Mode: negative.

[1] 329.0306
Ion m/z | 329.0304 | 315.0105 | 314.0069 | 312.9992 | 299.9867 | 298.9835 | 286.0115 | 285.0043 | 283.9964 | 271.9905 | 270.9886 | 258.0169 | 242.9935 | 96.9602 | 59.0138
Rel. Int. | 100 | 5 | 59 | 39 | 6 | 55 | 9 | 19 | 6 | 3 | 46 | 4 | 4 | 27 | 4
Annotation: [M-H]- of C16H10O8; a weak lead is 3,4'-Di-O-methylellagic acid, COc1cc2c(=O)oc3c(OC)c(O)cc4c(=O)oc(c1O)c2c34 or something close to it. CE 27.5.
Candidates for C16H10O8 [M-H]-, with the chance of each: COc1c(O)cc2c(=O)oc3c(OC)c(O)cc4c(=O)oc1c2c34, p=0.08; 3,4'-Di-O-methylellagic acid, COc1cc2c(=O)oc3c(OC)c(O)cc4c(=O)oc(c1O)c2c34, p=0.07; 2,3-Di-O-methylellagic acid, COc1cc2c(=O)oc3c(O)c(O)cc4c(=O)oc(c1OC)c2c34, p=0.06; 4,4'-Di-O-methylellagic acid, COc1cc2c(=O)oc3c(O)c(OC)cc4c(=O)oc(c1O)c2c34, p=0.03; none of these, p=0.76

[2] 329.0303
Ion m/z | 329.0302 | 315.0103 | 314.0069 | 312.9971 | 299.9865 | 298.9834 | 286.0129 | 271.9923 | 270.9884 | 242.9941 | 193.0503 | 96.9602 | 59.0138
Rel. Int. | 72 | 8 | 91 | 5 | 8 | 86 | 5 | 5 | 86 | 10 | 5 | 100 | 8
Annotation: Ion formula C16H9O8-; adduct and structure open. CE 27.5.

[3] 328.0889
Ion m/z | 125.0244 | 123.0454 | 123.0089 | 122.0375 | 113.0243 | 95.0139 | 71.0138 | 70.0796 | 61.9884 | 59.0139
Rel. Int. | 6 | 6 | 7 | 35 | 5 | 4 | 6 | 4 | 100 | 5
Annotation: Fragments with one fitting formula: 125.0244 C6H5O3-, 123.0454 C7H7O2-, 113.0243 C5H5O3-, 71.0138 C3H3O2-. Candidate ion formulas, none certain: C11H22NO6S2- 0.13. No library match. CE 27.5.

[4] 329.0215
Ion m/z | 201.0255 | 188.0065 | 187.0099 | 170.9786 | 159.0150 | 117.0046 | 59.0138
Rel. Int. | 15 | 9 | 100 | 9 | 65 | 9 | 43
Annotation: Fragments with one fitting formula: 59.0138 C2H3O2-. Candidate ion formulas, none certain: C8H14N2O8PS- 0.17. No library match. CE 27.5.

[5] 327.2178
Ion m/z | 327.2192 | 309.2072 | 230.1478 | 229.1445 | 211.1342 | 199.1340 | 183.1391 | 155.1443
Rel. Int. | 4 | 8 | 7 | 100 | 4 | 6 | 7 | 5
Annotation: C18H31O5-; most likely C18H32O5 as [M-H]-. No structure assigned. CE 27.5.
Fragment ions: m/z 155.1443 C10H19O-; m/z 183.1391 C11H19O2-; m/z 199.1340 C11H19O3-; m/z 211.1342 C12H19O3-; m/z 229.1445 C12H21O4- (C6H10O lost); m/z 309.2072 C18H29O4- (H2O lost); m/z 327.2192 precursor

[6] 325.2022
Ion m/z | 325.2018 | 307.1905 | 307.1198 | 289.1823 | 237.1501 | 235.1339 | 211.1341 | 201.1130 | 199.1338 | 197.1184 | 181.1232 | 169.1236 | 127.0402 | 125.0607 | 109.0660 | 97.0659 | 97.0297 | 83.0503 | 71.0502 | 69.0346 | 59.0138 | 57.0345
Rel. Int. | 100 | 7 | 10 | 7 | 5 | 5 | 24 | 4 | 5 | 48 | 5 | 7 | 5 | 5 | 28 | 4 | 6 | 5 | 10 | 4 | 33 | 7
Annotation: Tentatively the lipid FA 18:3;O3 (C18H30O5, [M-H]-). CE 27.5.
Fragment ions: m/z 57.0345 C3H5O-; m/z 59.0138 C2H3O2-; m/z 69.0346 C4H5O-; m/z 71.0502 C4H7O-; m/z 83.0503 C5H7O-; m/z 97.0297 C5H5O2-; m/z 97.0659 C6H9O-; m/z 109.0660 C7H9O-; m/z 125.0607 C7H9O2-; m/z 127.0402 C6H7O3-; m/z 169.1236 C10H17O2-; m/z 181.1232 C11H17O2-; m/z 197.1184 C11H17O3-; m/z 199.1338 C11H19O3-; m/z 201.1130 C10H17O4-; m/z 211.1341 C12H19O3-; m/z 235.1339 C14H19O3- (C4H10O2 lost); m/z 237.1501 C14H21O3- (C4H8O2 lost); m/z 289.1823 C18H25O3- (2 H2O lost); m/z 325.2018 precursor

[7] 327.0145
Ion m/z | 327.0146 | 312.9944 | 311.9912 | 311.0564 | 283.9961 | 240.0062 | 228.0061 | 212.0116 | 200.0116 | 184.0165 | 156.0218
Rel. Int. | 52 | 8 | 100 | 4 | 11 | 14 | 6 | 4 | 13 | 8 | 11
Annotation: [M-H]- of C16H8O8; a weak lead is COc1c(O)cc2c(=O)oc3c4c(cc5c(=O)oc1c2c35)OCO4 or something close to it. CE 27.5.
Candidates for C16H8O8 [M-H]-, with the chance of each: COc1c(O)cc2c(=O)oc3c4c(cc5c(=O)oc1c2c35)OCO4, p=0.24; COc1cc2c(=O)oc3c4c(cc5c(=O)oc(c1O)c2c35)OCO4, p=0.11; COc1c(O)cc2c(=O)oc3cc4c(c5c(=O)oc1c2c35)OCO4, p=0.08; none of these, p=0.57

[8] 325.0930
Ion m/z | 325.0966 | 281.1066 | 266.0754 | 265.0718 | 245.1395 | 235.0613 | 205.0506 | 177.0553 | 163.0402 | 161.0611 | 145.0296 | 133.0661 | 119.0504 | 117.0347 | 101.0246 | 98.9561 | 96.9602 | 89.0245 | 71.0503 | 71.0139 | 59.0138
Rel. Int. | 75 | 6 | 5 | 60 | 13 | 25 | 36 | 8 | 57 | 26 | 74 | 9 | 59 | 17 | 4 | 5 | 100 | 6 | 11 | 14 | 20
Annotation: Precursor loses C2H4O2 to 265.0718, C6H10O5 to 163.0402, C6H12O6 to 145.0296. Fragments with one fitting formula: 89.0245 C3H5O3-, 71.0503 C4H7O-, 71.0139 C3H3O2-, 59.0138 C2H3O2-. No confident formula. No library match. CE 27.5.

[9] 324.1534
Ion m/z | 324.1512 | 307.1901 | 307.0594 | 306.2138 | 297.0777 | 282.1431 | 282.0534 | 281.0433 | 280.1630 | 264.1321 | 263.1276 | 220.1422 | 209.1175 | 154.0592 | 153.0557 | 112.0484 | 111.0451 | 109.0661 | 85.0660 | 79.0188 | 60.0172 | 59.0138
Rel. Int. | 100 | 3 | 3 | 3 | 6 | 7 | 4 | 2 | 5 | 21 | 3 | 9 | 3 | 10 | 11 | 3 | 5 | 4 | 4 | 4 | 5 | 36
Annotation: Precursor loses C2H2O to 282.1431, CO2 to 280.1630, C2H4O2 to 264.1321. Fragments with one fitting formula: 153.0557 C8H9O3-, 111.0451 C6H7O2-, 109.0661 C7H9O-, 85.0660 C5H9O-, 79.0188 C5H3O-, 59.0138 C2H3O2-. No confident formula. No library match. CE 27.5.

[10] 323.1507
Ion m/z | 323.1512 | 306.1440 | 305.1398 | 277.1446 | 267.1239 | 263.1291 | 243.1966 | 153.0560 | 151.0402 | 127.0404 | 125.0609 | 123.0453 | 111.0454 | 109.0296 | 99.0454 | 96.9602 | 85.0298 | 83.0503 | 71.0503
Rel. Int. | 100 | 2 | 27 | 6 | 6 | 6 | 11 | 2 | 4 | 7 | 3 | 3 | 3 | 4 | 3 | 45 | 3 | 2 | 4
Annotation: Precursor loses H2O to 305.1398, CH2O2 to 277.1446, C2H4O2 to 263.1291. Fragments with one fitting formula: 127.0404 C6H7O3-, 125.0609 C7H9O2-, 123.0453 C7H7O2-, 111.0454 C6H7O2-, 109.0296 C6H5O2-, 99.0454 C5H7O2-, 85.0298 C4H5O2-, 71.0503 C4H7O-. No confident formula. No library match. CE 27.5.

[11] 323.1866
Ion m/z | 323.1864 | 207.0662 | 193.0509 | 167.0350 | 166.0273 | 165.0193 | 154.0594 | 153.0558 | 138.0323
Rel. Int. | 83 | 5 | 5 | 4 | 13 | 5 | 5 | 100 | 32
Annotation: C18H27O5-; most likely C18H28O5 as [M-H]-. No structure assigned. CE 27.5.
Fragment ions: m/z 138.0323 C7H6O3-•; m/z 153.0558 C8H9O3-; m/z 165.0193 C8H5O4-; m/z 166.0273 C8H6O4-•; m/z 167.0350 C8H7O4-; m/z 193.0509 C10H9O4-; m/z 207.0662 C11H11O4-; m/z 323.1864 precursor

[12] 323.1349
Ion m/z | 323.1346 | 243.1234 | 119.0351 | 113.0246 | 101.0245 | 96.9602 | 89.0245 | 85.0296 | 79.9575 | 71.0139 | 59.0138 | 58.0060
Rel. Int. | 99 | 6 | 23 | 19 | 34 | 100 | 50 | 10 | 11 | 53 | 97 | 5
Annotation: C13H23O9-; most likely C13H24O9 as [M-H]-. No structure assigned. CE 27.5.
Fragment ions: m/z 59.0138 C2H3O2-; m/z 71.0139 C3H3O2-; m/z 85.0296 C4H5O2-; m/z 89.0245 C3H5O3-; m/z 101.0245 C4H5O3-; m/z 113.0246 C5H5O3-; m/z 119.0351 C4H7O4-; m/z 243.1234 C12H19O5- (CH4O4 lost); m/z 323.1346 precursor

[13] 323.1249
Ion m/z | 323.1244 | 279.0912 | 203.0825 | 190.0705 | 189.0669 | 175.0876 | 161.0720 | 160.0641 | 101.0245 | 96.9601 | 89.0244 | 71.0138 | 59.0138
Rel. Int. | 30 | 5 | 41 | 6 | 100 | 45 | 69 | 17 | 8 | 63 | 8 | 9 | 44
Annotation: Likely Quinoxalinedione + 2Methyl +, Cc1cc2[nH]c(=O)c(=O)n(CC(O)C(O)C(O)CO)c2cc1C (C15H20N2O6, [M-H]-). Class: Diazanaphthalenes. CE 27.5.
Candidates for C15H20N2O6 [M-H]-, with the chance of each: Quinoxalinedione + 2Methyl +, Cc1cc2[nH]c(=O)c(=O)n(CC(O)C(O)C(O)CO)c2cc1C, p=0.81; none of these, p=0.19
Fragment ions: m/z 59.0138 C2H3O2-; m/z 71.0138 C3H3O2-; m/z 89.0244 C3H5O3-; m/z 101.0245 C4H5O3-; m/z 160.0641 C9H8N2O-•; m/z 161.0720 C9H9N2O-; m/z 175.0876 C10H11N2O-; m/z 189.0669 C10H9N2O2-; m/z 203.0825 C11H11N2O2-; m/z 323.1244 precursor

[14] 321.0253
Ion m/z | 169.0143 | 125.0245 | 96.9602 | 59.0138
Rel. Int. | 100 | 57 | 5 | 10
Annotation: Tentatively Digallic acid, O=C(O)c1cc(O)c(O)c(OC(=O)c2cc(O)c(O)c(O)c2)c1 (C14H10O9, [M-H]-). CE 27.5.
Candidates for C14H10O9 [M-H]-, with the chance of each: Digallic acid, O=C(O)c1cc(O)c(O)c(OC(=O)c2cc(O)c(O)c(O)c2)c1, p=0.60; (3,4,5-trihydroxybenzoyl) 3,4,5-trihydroxybenzoate, O=C(OC(=O)c1cc(O)c(O)c(O)c1)c1cc(O)c(O)c(O)c1, p=0.07; O=C(O)c1cc(O)c(OC(=O)c2cc(O)c(O)c(O)c2)c(O)c1, p=0.05; (2,3,4-trihydroxybenzoyl) 2,3,4-trihydroxybenzoate, O=C(OC(=O)c1ccc(O)c(O)c1O)c1ccc(O)c(O)c1O, p=0.05; 3,4-dihydroxy-2-(3,4,5-trihydroxybenzoyl)oxybenzoic acid, O=C(Oc1c(C(=O)O)ccc(O)c1O)c1cc(O)c(O)c(O)c1, p=0.03; none of these, p=0.20
Fragment ions: m/z 59.0138 C2H3O2-; m/z 125.0245 C6H5O3-; m/z 169.0143 C7H5O5-

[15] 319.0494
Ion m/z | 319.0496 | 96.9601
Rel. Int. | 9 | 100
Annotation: C12H15O8S-; most likely C12H16O8S as [M-H]-. No structure assigned. CE 27.5.
Fragment ions: m/z 96.9601 HO4S-; m/z 319.0496 precursor

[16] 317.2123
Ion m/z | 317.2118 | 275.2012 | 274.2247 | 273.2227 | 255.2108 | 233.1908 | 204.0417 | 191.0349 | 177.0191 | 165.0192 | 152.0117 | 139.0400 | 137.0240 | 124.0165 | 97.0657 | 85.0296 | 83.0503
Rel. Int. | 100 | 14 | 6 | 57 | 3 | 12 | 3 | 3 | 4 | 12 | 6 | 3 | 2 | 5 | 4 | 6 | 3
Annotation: C20H29O3-; most likely C20H30O3 as [M-H]-. No structure assigned. CE 27.5.
Fragment ions: m/z 83.0503 C5H7O-; m/z 85.0296 C4H5O2-; m/z 97.0657 C6H9O-; m/z 137.0240 C7H5O3-; m/z 139.0400 C7H7O3-; m/z 233.1908 C16H25O- (C4H4O2 lost); m/z 273.2227 C19H29O- (CO2 lost); m/z 275.2012 C18H27O2- (C2H2O lost); m/z 317.2118 precursor

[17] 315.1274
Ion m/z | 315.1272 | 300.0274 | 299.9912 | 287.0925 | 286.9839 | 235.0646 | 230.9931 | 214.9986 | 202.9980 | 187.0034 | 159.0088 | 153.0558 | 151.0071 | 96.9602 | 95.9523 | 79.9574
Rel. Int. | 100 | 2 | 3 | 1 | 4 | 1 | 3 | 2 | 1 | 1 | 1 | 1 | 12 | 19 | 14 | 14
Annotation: Candidate ion formulas, none certain: C15H23O5S- 0.76. Top candidate: [M-H]- of C15H24O5S. Under C15H23O5S-: fragment formulas: 235.0646 C9H15O5S-, 153.0558 C8H9O3-, 151.0071 C4H7O4S-, 96.9602 HO4S-. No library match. CE 27.5.

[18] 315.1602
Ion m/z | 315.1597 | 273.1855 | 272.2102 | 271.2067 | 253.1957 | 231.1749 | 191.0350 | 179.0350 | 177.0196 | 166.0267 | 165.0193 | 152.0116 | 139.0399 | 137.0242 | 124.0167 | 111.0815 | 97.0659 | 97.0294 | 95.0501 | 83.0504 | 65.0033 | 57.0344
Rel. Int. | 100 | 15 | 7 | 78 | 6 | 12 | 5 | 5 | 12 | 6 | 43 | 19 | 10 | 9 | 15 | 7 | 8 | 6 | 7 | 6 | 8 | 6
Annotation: C19H23O4-; most likely C19H24O4 as [M-H]-. No structure assigned. CE 27.5.
Fragment ions: m/z 57.0344 C3H5O-; m/z 65.0033 C4HO-; m/z 83.0504 C5H7O-; m/z 95.0501 C6H7O-; m/z 97.0294 C5H5O2-; m/z 97.0659 C6H9O-; m/z 111.0815 C7H11O-; m/z 124.0167 C6H4O3-•; m/z 137.0242 C7H5O3-; m/z 139.0399 C7H7O3-; m/z 152.0116 C7H4O4-•; m/z 165.0193 C8H5O4-; m/z 177.0196 C9H5O4-; m/z 179.0350 C9H7O4-; m/z 191.0350 C10H7O4-; m/z 231.1749 C16H23O- (C3O3 lost); m/z 315.1597 precursor

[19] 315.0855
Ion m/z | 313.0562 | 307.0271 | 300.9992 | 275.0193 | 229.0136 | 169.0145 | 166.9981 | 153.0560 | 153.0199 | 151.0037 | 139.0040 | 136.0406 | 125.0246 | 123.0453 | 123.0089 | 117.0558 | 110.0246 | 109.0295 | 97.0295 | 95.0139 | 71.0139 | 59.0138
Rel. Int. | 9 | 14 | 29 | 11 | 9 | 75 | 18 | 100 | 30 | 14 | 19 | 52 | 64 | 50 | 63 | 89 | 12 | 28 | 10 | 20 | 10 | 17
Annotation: Fragments with one fitting formula: 153.0560 C8H9O3-, 125.0246 C6H5O3-, 123.0453 C7H7O2-, 117.0558 C5H9O3-, 110.0246 C5H4NO2-, 109.0295 C6H5O2-, 97.0295 C5H5O2-, 95.0139 C5H3O2-, 71.0139 C3H3O2-, 59.0138 C2H3O2-. No confident formula. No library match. CE 27.5.

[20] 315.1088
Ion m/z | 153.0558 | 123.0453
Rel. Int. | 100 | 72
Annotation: [M-H]- of C14H20O8; a weak lead is Cimidahurinine, OCCc1ccc(O)c(OC2OC(CO)C(O)C(O)C2O)c1 or something close to it. CE 27.5.
Candidates for C14H20O8 [M-H]-, with the chance of each: 2-Hydroxy-4-(2-hydroxyethyl)phenyl-beta-D-glucopyranoside, OCCc1ccc(OC2OC(CO)C(O)C(O)C2O)c(O)c1, p=0.10; Cimidahurinine, OCCc1ccc(O)c(OC2OC(CO)C(O)C(O)C2O)c1, p=0.05; none of these, p=0.85
Fragment ions: m/z 123.0453 C7H7O2-; m/z 153.0558 C8H9O3-

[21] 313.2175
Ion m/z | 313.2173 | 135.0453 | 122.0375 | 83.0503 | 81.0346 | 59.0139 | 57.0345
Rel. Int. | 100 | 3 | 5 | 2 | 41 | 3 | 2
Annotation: [M-H]- of C21H30O2; a weak lead is 5-(8,11,14-pentadecatrienyl)resorcinol, C=CCC=CCC=CCCCCCCCc1cc(O)cc(O)c1 or something close to it. CE 27.5.
Candidates for C21H30O2 [M-H]-, with the chance of each: 5-(8,11,14-pentadecatrienyl)resorcinol, C=CCC=CCC=CCCCCCCCc1cc(O)cc(O)c1, p=0.70; none of these, p=0.30
Fragment ions: m/z 57.0345 C3H5O-; m/z 59.0139 C2H3O2-; m/z 81.0346 C5H5O-; m/z 83.0503 C5H7O-; m/z 122.0375 C7H6O2-•; m/z 135.0453 C8H7O2-; m/z 313.2173 precursor

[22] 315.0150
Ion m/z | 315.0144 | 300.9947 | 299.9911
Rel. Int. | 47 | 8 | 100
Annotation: [M-H]- of C15H8O8; a weak lead is 3-O-methylellagic acid, COc1c(O)cc2c(=O)oc3c(O)c(O)cc4c(=O)oc1c2c34 or something close to it. CE 27.5.
Candidates for C15H8O8 [M-H]-, with the chance of each: 3-O-methylellagic acid, COc1c(O)cc2c(=O)oc3c(O)c(O)cc4c(=O)oc1c2c34, p=0.28; COc1cc2c(=O)oc3c(O)c(O)cc4c(=O)oc(c1O)c2c34, p=0.11; COc1c(O)cc2oc(=O)c3cc(O)c(O)c4oc(=O)c1c2c43 (in silico), p=0.07; none of these, p=0.54

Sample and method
Source given for the study: Syzygium hancei
Instrument: Q Exactive
Dataset: Reference metabolome of Syzygium hancei, several tissues, redundant spectra removed
